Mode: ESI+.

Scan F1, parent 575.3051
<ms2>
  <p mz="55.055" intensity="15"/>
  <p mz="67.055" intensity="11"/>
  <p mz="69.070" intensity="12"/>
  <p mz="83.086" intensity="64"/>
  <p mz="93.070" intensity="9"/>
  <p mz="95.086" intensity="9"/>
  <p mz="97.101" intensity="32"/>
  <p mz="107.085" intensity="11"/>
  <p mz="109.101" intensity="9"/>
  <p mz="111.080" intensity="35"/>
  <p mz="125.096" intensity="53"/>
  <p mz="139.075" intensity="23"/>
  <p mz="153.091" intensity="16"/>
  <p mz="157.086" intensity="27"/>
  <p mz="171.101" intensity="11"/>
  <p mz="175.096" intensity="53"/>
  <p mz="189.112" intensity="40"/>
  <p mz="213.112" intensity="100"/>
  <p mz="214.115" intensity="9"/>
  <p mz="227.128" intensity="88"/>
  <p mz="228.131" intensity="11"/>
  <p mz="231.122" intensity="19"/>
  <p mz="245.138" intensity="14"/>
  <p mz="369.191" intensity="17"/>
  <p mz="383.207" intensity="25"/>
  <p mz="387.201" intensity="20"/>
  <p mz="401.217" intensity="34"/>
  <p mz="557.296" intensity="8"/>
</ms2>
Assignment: Best ion formula, uncertain: C28H47O12+. Observed at 272 s.
Assigned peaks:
- 55.055 = C4H7+
- 67.055 = C5H7+
- 69.070 = C5H9+
- 83.086 = C6H11+
- 93.070 = C7H9+
- 95.086 = C7H11+
- 97.101 = C7H13+
- 107.085 = C8H11+
- 109.101 = C8H13+
- 111.080 = C7H11O+
- 125.096 = C8H13O+
- 139.075 = C8H11O2+
- 153.091 = C9H13O2+
- 157.086 = C8H13O3+
- 171.101 = C9H15O3+
- 175.096 = C8H15O4+
- 189.112 = C9H17O4+
- 213.112 = C11H17O4+
- 227.128 = C12H19O4+
- 231.122 = C11H19O5+
- 245.138 = C12H21O5+
- 369.191 = C19H29O7+
- 383.207 = C20H31O7+
- 387.201 = C19H31O8+
- 401.217 = C20H33O8+
- 557.296 = C28H45O11+ (loss of H2O)

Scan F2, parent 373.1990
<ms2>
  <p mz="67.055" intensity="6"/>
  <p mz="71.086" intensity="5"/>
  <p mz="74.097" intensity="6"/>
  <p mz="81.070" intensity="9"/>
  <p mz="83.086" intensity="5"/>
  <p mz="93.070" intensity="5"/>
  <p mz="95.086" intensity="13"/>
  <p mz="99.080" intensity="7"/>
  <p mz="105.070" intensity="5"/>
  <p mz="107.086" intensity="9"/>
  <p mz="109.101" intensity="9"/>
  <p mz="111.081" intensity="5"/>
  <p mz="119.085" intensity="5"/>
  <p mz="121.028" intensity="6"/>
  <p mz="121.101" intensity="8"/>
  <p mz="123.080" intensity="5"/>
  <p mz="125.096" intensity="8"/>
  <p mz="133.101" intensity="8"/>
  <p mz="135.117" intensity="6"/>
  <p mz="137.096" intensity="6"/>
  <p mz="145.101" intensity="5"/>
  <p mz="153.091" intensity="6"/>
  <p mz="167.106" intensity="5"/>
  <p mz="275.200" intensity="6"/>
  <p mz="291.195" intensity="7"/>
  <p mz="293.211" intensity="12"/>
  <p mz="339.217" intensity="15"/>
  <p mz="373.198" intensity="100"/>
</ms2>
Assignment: Best ion formula, uncertain: C20H30NaO5+. This ion alone may not settle the call. Estimated probability 0.90. Observed at 270 s.
Assigned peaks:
- 67.055 = C5H7+
- 71.086 = C5H11+
- 81.070 = C6H9+
- 83.086 = C6H11+
- 93.070 = C7H9+
- 95.086 = C7H11+
- 99.080 = C6H11O+
- 105.070 = C8H9+
- 107.086 = C8H11+
- 109.101 = C8H13+
- 111.081 = C7H11O+
- 119.085 = C9H11+
- 121.028 = C7H5O2+
- 121.101 = C9H13+
- 123.080 = C8H11O+
- 125.096 = C8H13O+
- 133.101 = C10H13+
- 135.117 = C10H15+
- 137.096 = C9H13O+
- 145.101 = C11H13+
- 153.091 = C9H13O2+
- 167.106 = C10H15O2+
- 275.200 = C18H27O2+ (loss of C2H3NaO3)
- 291.195 = C18H27O3+ (loss of C2H3NaO2)
- 293.211 = C18H29O3+ (loss of C2HNaO2)
- 373.198 = C20H30NaO5+ (precursor)

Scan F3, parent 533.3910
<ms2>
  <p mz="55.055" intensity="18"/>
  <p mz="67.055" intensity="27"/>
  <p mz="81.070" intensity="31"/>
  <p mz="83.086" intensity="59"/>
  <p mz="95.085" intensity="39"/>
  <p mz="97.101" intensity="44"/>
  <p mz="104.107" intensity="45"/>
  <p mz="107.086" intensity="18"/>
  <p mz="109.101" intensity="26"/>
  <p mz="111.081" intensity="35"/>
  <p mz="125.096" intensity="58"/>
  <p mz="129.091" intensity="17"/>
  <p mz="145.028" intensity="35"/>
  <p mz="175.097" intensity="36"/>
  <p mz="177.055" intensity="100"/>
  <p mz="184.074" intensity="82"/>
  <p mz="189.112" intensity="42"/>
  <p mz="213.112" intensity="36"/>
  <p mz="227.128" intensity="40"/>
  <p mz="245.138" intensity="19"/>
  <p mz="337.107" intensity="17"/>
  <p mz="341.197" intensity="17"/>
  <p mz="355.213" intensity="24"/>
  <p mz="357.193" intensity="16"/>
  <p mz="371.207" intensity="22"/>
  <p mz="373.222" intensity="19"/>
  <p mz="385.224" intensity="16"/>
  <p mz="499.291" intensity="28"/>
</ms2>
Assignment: Low-mass fragments fit 109.101 C8H13+, 107.086 C8H11+, 104.107 C5H14NO+, 97.101 C7H13+, 95.085 C7H11+, 83.086 C6H11+, 81.070 C6H9+, 67.055 C5H7+, 55.055 C4H7+. Often a marker: 104.107 (choline); isomers are possible. No confident formula. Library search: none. Observed at 271 s.

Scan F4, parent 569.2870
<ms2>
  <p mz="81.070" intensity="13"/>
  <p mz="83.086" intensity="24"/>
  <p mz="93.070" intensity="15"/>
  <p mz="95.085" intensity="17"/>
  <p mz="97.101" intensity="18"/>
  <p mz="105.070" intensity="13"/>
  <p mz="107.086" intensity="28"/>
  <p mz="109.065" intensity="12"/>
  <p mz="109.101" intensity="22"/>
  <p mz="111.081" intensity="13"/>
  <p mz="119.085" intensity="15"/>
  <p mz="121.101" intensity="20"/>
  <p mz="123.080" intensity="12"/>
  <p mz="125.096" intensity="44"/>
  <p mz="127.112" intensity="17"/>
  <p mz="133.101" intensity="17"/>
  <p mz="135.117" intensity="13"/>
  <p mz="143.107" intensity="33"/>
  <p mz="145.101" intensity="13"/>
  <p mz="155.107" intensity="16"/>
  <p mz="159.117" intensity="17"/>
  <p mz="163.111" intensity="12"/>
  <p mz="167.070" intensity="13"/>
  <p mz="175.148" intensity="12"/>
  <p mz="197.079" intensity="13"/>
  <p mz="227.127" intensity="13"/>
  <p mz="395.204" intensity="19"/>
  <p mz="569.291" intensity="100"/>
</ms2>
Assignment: Low-mass fragments fit 159.117 C12H15+, 155.107 C9H15O2+, 145.101 C11H13+, 135.117 C10H15+, 133.101 C10H13+, 121.101 C9H13+, 119.085 C9H11+, 111.081 C7H11O+, 109.101 C8H13+, 109.065 C7H9O+, 107.086 C8H11+, 105.070 C8H9+, 97.101 C7H13+, 95.085 C7H11+, 93.070 C7H9+, 83.086 C6H11+, 81.070 C6H9+. No confident formula. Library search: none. Observed at 266 s.

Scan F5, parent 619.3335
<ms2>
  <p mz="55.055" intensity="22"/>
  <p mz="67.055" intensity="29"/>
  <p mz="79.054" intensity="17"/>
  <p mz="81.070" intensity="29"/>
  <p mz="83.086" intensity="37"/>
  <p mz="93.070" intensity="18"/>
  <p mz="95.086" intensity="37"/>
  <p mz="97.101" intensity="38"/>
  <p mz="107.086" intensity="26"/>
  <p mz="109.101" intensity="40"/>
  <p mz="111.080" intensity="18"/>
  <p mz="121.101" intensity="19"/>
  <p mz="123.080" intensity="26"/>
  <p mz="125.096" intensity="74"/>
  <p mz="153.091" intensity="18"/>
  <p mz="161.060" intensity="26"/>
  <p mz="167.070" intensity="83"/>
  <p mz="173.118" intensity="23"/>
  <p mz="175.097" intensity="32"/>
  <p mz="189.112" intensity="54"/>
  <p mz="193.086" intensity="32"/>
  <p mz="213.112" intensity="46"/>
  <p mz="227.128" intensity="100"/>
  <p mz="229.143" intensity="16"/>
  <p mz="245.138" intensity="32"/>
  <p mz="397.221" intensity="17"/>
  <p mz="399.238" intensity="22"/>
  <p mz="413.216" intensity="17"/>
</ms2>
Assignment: Likely formula C30H50O13 ([M+H]+, ion C30H51O13+). Estimated probability 0.77. Observed at 270 s.
Assigned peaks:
- 55.055 = C4H7+
- 67.055 = C5H7+
- 79.054 = C6H7+
- 81.070 = C6H9+
- 83.086 = C6H11+
- 93.070 = C7H9+
- 95.086 = C7H11+
- 97.101 = C7H13+
- 107.086 = C8H11+
- 109.101 = C8H13+
- 111.080 = C7H11O+
- 121.101 = C9H13+
- 123.080 = C8H11O+
- 125.096 = C8H13O+
- 153.091 = C9H13O2+
- 161.060 = C10H9O2+
- 167.070 = C9H11O3+
- 173.118 = C9H17O3+
- 175.097 = C8H15O4+
- 189.112 = C9H17O4+
- 193.086 = C11H13O3+
- 213.112 = C11H17O4+
- 227.128 = C12H19O4+
- 229.143 = C12H21O4+
- 245.138 = C12H21O5+
- 397.221 = C21H33O7+
- 399.238 = C21H35O7+
- 413.216 = C21H33O8+

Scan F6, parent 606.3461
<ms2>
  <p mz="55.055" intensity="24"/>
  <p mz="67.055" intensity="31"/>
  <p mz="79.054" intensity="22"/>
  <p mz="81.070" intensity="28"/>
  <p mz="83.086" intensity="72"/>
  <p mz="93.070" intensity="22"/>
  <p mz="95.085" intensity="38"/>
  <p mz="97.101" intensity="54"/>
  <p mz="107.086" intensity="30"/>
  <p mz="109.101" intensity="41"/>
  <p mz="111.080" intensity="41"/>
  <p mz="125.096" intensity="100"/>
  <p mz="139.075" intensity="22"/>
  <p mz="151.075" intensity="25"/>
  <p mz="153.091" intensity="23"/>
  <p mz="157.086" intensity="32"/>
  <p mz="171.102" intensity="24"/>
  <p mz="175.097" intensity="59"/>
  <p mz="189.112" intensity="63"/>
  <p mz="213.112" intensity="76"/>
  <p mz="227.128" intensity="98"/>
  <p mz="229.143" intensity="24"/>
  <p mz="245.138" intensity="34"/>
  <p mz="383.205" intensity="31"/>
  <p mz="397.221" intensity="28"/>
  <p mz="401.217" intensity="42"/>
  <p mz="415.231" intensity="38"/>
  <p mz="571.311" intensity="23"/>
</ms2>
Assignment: Best ion formula, uncertain: C29H52NO12+. Observed at 269 s.
Assigned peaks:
- 55.055 = C4H7+
- 67.055 = C5H7+
- 79.054 = C6H7+
- 81.070 = C6H9+
- 83.086 = C6H11+
- 93.070 = C7H9+
- 95.085 = C7H11+
- 97.101 = C7H13+
- 107.086 = C8H11+
- 109.101 = C8H13+
- 111.080 = C7H11O+
- 125.096 = C8H13O+
- 139.075 = C8H11O2+
- 151.075 = C9H11O2+
- 153.091 = C9H13O2+
- 157.086 = C8H13O3+
- 171.102 = C9H15O3+
- 175.097 = C8H15O4+
- 189.112 = C9H17O4+
- 213.112 = C11H17O4+
- 227.128 = C12H19O4+
- 229.143 = C12H21O4+
- 245.138 = C12H21O5+
- 383.205 = C20H31O7+
- 397.221 = C21H33O7+
- 401.217 = C20H33O8+
- 415.231 = C21H35O8+
- 571.311 = C29H47O11+ (loss of H2O + NH3)

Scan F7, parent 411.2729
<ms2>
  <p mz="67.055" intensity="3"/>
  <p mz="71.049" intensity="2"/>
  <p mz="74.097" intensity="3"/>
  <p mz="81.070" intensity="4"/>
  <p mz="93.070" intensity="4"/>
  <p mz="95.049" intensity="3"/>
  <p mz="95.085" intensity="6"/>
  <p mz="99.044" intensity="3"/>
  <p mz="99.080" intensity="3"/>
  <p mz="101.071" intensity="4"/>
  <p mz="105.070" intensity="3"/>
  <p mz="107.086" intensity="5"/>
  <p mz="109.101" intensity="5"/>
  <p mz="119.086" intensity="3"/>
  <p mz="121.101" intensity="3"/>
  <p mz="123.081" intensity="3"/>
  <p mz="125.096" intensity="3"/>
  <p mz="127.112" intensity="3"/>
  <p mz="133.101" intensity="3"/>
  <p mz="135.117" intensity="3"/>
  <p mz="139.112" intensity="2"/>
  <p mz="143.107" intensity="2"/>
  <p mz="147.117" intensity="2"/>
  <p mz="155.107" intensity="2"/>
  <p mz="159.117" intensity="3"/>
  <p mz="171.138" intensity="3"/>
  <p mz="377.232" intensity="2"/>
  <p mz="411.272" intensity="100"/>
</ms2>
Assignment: Best ion formula, uncertain: C21H40NaO6+. This ion alone may not settle the call. Estimated probability 0.69. Observed at 273 s.
Assigned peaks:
- 67.055 = C5H7+
- 71.049 = C4H7O+
- 81.070 = C6H9+
- 93.070 = C7H9+
- 95.049 = C6H7O+
- 95.085 = C7H11+
- 99.044 = C5H7O2+
- 99.080 = C6H11O+
- 105.070 = C8H9+
- 107.086 = C8H11+
- 109.101 = C8H13+
- 119.086 = C9H11+
- 121.101 = C9H13+
- 123.081 = C8H11O+
- 125.096 = C8H13O+
- 127.112 = C8H15O+
- 133.101 = C10H13+
- 135.117 = C10H15+
- 139.112 = C9H15O+
- 143.107 = C8H15O2+
- 147.117 = C11H15+
- 155.107 = C9H15O2+
- 159.117 = C12H15+
- 171.138 = C10H19O2+
- 411.272 = C21H40NaO6+ (precursor)

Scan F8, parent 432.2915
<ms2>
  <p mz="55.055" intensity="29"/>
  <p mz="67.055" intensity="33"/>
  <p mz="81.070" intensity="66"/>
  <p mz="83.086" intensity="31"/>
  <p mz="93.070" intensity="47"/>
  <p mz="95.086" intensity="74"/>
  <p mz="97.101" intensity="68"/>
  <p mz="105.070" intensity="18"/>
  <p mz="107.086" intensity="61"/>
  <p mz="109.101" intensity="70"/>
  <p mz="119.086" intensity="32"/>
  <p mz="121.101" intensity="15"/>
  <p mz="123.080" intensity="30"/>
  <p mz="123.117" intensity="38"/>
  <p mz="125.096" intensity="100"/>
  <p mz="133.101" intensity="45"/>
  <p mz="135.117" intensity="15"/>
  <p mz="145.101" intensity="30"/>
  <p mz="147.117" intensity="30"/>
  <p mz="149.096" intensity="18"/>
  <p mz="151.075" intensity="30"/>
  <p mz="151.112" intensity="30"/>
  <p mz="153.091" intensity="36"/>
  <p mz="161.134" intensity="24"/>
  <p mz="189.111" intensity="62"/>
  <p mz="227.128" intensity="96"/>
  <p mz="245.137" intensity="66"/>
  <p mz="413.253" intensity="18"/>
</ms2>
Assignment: Low-mass fragments fit 147.117 C11H15+, 145.101 C11H13+, 135.117 C10H15+, 133.101 C10H13+, 123.117 C9H15+, 121.101 C9H13+, 119.086 C9H11+, 109.101 C8H13+, 107.086 C8H11+, 105.070 C8H9+, 97.101 C7H13+, 95.086 C7H11+, 93.070 C7H9+, 83.086 C6H11+, 81.070 C6H9+, 67.055 C5H7+, 55.055 C4H7+. No confident formula. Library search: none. Observed at 265 s.

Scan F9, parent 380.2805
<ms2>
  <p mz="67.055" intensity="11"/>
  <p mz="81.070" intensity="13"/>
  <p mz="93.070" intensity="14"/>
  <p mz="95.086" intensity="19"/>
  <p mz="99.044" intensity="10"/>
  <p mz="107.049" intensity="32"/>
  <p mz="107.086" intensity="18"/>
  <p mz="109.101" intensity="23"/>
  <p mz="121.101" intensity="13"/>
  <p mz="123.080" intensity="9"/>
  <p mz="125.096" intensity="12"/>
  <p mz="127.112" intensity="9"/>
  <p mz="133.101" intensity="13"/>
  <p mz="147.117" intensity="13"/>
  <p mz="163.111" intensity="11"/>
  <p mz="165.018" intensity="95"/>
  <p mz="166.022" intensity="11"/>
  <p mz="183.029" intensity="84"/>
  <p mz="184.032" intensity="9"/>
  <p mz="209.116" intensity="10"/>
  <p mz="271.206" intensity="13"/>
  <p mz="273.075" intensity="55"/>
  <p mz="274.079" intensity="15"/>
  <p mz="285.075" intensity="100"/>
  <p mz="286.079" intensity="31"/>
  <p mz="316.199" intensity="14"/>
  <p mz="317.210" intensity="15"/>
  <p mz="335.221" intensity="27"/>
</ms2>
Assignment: Likely formula C22H34O4 ([M+NH4]+, ion C22H38NO4+). This scan alone may not settle the call. Estimated probability 0.81. Observed at 271 s.
Assigned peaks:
- 67.055 = C5H7+
- 81.070 = C6H9+
- 93.070 = C7H9+
- 95.086 = C7H11+
- 99.044 = C5H7O2+
- 107.049 = C7H7O+
- 107.086 = C8H11+
- 109.101 = C8H13+
- 121.101 = C9H13+
- 123.080 = C8H11O+
- 125.096 = C8H13O+
- 127.112 = C8H15O+
- 133.101 = C10H13+
- 147.117 = C11H15+
- 163.111 = C11H15O+
- 165.018 = C8H5O4+
- 209.116 = C12H17O3+
- 271.206 = C19H27O+
- 317.210 = C20H29O3+ (loss of C2H9NO)
- 335.221 = C20H31O4+ (loss of C2H7N)

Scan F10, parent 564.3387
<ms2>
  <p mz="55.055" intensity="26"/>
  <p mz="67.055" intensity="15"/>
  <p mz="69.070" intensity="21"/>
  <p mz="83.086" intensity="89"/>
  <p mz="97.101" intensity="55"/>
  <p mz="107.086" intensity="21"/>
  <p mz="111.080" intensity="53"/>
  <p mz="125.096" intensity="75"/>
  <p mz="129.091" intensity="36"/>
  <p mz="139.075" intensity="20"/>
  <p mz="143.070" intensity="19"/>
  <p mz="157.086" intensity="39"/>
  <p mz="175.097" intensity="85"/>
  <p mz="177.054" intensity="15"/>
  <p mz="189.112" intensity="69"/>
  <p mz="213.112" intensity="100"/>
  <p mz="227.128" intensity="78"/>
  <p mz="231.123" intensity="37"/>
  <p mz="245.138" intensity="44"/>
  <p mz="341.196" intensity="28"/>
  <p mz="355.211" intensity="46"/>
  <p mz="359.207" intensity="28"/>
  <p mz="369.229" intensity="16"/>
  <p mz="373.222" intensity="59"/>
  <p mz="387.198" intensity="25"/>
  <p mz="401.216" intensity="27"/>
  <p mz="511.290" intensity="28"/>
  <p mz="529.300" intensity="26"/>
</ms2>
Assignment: Best ion formula, uncertain: C27H50NO11+. Observed at 266 s.
Assigned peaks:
- 55.055 = C4H7+
- 67.055 = C5H7+
- 69.070 = C5H9+
- 83.086 = C6H11+
- 97.101 = C7H13+
- 107.086 = C8H11+
- 111.080 = C7H11O+
- 125.096 = C8H13O+
- 129.091 = C7H13O2+
- 139.075 = C8H11O2+
- 143.070 = C7H11O3+
- 157.086 = C8H13O3+
- 175.097 = C8H15O4+
- 177.054 = C10H9O3+
- 189.112 = C9H17O4+
- 213.112 = C11H17O4+
- 227.128 = C12H19O4+
- 231.123 = C11H19O5+
- 245.138 = C12H21O5+
- 341.196 = C18H29O6+
- 355.211 = C19H31O6+
- 359.207 = C18H31O7+
- 369.229 = C20H33O6+
- 373.222 = C19H33O7+
- 401.216 = C20H33O8+
- 511.290 = C27H43O9+ (loss of 2 H2O + NH3)
- 529.300 = C27H45O10+ (loss of H2O + NH3)

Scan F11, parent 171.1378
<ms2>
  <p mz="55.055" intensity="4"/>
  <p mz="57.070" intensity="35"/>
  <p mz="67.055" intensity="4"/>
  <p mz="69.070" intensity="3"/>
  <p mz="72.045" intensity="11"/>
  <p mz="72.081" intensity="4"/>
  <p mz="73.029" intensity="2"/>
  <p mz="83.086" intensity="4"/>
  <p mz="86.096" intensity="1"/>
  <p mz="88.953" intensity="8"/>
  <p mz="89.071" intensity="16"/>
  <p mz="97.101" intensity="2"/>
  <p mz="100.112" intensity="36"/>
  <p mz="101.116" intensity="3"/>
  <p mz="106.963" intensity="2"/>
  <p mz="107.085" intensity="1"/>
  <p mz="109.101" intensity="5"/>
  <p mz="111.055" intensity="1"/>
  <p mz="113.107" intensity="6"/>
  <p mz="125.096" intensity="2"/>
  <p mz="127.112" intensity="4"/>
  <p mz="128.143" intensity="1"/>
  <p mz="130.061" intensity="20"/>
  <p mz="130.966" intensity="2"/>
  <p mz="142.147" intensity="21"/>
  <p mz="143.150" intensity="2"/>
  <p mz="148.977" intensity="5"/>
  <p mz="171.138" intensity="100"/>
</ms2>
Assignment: Likely formula C10H18O2 ([M+H]+, ion C10H19O2+). Observed at 268 s.

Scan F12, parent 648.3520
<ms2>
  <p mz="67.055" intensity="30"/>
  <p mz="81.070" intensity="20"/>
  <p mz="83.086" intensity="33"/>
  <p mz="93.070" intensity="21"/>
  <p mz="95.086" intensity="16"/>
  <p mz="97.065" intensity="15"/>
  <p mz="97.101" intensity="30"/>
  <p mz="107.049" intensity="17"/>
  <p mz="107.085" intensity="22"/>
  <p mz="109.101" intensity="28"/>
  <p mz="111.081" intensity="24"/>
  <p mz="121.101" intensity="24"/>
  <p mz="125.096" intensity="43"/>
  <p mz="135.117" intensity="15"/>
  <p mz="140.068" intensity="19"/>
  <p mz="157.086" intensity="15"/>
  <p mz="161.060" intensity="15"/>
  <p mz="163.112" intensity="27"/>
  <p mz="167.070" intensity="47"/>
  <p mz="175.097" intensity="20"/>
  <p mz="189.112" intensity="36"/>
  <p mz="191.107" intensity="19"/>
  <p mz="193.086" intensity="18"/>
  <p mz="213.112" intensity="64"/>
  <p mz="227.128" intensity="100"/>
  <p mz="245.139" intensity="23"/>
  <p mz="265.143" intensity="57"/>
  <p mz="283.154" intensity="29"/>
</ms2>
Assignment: Low-mass fragments fit 157.086 C8H13O3+, 135.117 C10H15+, 125.096 C8H13O+, 121.101 C9H13+, 111.081 C7H11O+, 109.101 C8H13+, 107.085 C8H11+, 97.101 C7H13+, 95.086 C7H11+, 93.070 C7H9+, 83.086 C6H11+, 81.070 C6H9+, 67.055 C5H7+. Ranked ion formulas (unconfirmed): C38H50NO8+, score 0.24. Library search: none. Observed at 267 s.

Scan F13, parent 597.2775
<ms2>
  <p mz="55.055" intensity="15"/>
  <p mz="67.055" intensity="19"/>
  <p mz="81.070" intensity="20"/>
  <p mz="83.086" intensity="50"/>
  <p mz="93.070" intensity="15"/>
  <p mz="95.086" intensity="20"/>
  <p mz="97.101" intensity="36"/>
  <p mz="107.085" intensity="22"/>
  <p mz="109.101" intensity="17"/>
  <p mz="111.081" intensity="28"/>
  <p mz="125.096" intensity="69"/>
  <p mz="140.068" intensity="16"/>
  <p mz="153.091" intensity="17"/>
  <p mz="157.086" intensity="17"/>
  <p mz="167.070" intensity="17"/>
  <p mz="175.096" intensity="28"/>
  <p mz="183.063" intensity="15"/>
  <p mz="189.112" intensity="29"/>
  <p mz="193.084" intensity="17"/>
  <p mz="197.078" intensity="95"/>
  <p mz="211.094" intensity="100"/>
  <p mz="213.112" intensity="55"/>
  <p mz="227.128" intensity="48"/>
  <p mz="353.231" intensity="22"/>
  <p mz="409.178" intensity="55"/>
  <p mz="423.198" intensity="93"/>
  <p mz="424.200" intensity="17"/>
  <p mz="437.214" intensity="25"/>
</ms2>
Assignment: Low-mass fragments fit 157.086 C8H13O3+, 109.101 C8H13+, 107.085 C8H11+, 97.101 C7H13+, 95.086 C7H11+, 93.070 C7H9+, 83.086 C6H11+, 81.070 C6H9+, 67.055 C5H7+, 55.055 C4H7+. No confident formula. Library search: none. Observed at 273 s.

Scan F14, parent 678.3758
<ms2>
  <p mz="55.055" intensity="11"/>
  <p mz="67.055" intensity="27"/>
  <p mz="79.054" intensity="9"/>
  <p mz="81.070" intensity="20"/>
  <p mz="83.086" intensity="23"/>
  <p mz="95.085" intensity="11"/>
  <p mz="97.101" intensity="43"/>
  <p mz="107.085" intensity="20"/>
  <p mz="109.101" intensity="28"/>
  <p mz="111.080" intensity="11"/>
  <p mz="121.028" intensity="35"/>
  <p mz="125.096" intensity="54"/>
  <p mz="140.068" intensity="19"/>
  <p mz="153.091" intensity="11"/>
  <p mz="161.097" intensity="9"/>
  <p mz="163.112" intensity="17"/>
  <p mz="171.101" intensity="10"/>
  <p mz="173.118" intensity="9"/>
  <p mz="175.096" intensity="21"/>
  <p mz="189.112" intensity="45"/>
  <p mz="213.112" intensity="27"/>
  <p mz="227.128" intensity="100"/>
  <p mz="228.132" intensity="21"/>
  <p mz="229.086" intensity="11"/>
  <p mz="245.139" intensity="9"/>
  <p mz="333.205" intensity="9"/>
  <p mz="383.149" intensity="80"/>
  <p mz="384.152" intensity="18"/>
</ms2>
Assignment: Low-mass fragments fit 173.118 C9H17O3+, 125.096 C8H13O+, 109.101 C8H13+, 107.085 C8H11+, 97.101 C7H13+, 95.085 C7H11+, 83.086 C6H11+, 81.070 C6H9+, 79.054 C6H7+, 67.055 C5H7+, 55.055 C4H7+. No confident formula. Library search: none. Observed at 272 s.

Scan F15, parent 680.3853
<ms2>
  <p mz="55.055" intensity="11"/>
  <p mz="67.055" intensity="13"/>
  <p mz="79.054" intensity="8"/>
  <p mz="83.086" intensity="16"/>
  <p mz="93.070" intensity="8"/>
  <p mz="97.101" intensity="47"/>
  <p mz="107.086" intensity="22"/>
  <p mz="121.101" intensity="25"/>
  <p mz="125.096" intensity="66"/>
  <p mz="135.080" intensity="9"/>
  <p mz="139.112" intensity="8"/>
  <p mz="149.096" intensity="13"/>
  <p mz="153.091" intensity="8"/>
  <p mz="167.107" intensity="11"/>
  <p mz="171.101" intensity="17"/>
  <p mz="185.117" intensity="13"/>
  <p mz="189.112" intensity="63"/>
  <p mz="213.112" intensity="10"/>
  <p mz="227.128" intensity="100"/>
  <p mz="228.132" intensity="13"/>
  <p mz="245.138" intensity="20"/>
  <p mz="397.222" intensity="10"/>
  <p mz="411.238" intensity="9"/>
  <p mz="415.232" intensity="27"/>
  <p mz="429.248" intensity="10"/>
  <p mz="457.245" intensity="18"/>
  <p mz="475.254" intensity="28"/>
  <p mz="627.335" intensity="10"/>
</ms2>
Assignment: Best ion formula, uncertain: C32H58NO14+. Observed at 267 s.
Assigned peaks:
- 55.055 = C4H7+
- 67.055 = C5H7+
- 79.054 = C6H7+
- 83.086 = C6H11+
- 93.070 = C7H9+
- 97.101 = C7H13+
- 107.086 = C8H11+
- 121.101 = C9H13+
- 125.096 = C8H13O+
- 135.080 = C9H11O+
- 139.112 = C9H15O+
- 149.096 = C10H13O+
- 153.091 = C9H13O2+
- 167.107 = C10H15O2+
- 171.101 = C9H15O3+
- 185.117 = C10H17O3+
- 189.112 = C9H17O4+
- 213.112 = C11H17O4+
- 227.128 = C12H19O4+
- 245.138 = C12H21O5+
- 397.222 = C21H33O7+
- 411.238 = C22H35O7+
- 415.232 = C21H35O8+
- 429.248 = C22H37O8+
- 457.245 = C23H37O9+
- 475.254 = C23H39O10+
- 627.335 = C32H51O12+ (loss of 2 H2O + NH3)

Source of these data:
Organism: Mus musculus
Acquired on: Q Exactive
Study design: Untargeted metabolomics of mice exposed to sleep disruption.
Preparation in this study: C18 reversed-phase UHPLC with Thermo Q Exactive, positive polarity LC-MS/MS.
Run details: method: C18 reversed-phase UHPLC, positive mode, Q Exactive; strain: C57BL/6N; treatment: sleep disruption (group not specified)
Project: ONR MouseStudy
MassIVE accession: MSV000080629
